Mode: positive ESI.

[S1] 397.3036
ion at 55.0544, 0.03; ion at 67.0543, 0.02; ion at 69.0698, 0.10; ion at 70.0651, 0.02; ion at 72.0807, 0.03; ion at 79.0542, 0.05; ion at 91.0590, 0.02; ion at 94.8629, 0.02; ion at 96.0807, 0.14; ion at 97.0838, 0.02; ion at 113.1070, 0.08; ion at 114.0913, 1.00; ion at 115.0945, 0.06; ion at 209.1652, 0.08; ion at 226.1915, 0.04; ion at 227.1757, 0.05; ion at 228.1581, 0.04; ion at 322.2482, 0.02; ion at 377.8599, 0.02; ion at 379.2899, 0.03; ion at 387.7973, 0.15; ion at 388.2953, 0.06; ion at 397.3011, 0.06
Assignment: Best ion formula, uncertain: C20H42N2NaO4+. Another ion of the same compound would help confirm this. Confidence 0.56. RT 275 s.
Annotated peaks: 397.3011: C20H42N2NaO4+ precursor; 227.1757: C12H23N2O2+ loss of C8H19NaO2; 209.1652: C12H21N2O+ loss of C8H21NaO3; 114.0913: C6H12NO+; 113.1070: C6H13N2+; 96.0807: C6H10N+; 79.0542: C6H7+; 69.0698: C5H9+

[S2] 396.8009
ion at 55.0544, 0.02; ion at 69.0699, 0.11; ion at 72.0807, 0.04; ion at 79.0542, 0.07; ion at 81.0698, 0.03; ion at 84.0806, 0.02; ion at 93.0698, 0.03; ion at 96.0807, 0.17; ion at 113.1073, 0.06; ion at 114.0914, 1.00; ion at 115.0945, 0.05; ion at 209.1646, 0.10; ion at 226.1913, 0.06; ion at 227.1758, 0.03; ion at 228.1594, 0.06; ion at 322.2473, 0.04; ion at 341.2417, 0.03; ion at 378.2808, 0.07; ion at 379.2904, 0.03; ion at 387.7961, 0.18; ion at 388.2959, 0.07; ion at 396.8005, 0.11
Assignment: Low-mass fragments fit 114.0914 C6H12NO+, 113.1073 C6H13N2+, 96.0807 C6H10N+, 79.0542 C6H7+, 69.0699 C5H9+. No confident formula. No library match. RT 275 s.

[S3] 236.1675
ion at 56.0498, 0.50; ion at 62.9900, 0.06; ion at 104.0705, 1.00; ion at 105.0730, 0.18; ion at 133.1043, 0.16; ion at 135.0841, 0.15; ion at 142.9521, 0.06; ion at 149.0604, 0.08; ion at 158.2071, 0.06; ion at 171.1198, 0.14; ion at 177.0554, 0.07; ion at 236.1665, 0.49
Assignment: Tentative formulas, best first: C11H26NO2S+, score 0.81. The first would be C11H25NO2S as [M+H]+. Under C11H26NO2S+: fragments: 171.1198 C10H19S+, 135.0841 C6H15OS+, 133.1043 C7H17S+, 104.0705 C4H10NO2+, 62.9900 CH3OS+, 56.0498 C3H6N+. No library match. RT 277 s.

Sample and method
Species: Mus musculus
Instrument: Q Exactive
Study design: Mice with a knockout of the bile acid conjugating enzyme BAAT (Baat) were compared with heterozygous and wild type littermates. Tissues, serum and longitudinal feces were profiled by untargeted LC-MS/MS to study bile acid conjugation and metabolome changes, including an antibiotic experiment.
Sample: material: feces; extract: 70% methanol; genotype: heterozygous Baat knockout
Dataset: BAAT knockout mouse metabolome
